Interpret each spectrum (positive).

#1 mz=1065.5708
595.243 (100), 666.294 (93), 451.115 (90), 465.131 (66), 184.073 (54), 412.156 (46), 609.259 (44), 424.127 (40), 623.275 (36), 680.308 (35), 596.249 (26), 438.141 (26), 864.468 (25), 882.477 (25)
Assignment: Unknown. Retention time: 9.5 min.

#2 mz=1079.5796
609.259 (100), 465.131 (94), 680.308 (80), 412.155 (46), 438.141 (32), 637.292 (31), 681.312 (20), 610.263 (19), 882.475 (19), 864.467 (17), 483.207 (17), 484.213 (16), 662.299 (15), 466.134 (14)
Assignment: Ion formula probably C51H83N8O17+. Retention time: 9.7 min.

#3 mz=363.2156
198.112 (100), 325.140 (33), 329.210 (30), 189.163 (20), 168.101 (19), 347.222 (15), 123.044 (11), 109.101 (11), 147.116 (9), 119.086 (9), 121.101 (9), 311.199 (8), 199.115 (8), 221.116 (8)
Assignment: Ion C21H31O5+, likely [M+H]+ of C21H30O5; structure open. Much of the strong signal is not assigned to this ion. Retention time: 9.7 min.

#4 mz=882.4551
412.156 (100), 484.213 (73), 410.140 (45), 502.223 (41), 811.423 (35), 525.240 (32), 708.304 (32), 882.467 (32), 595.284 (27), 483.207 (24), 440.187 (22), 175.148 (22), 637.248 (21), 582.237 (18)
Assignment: Unassigned. Retention time: 9.8 min.

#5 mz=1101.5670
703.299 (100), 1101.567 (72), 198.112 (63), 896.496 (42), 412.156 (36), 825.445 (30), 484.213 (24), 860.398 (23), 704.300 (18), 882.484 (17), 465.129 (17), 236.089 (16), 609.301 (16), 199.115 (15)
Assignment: Unassigned. Retention time: 10.0 min.

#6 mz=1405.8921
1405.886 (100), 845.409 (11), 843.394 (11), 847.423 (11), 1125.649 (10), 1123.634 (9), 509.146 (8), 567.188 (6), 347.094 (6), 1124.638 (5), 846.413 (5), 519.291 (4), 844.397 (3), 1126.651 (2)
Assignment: No confident match or formula. Retention time: 12.0 min.

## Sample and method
Acquired on: Q Exactive
Study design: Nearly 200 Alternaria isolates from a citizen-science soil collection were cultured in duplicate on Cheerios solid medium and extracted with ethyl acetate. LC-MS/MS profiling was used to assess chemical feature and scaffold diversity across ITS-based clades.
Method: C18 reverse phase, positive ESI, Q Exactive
Run type: pooled QC
Dataset: Chemical and Genetic Fungal Diversity
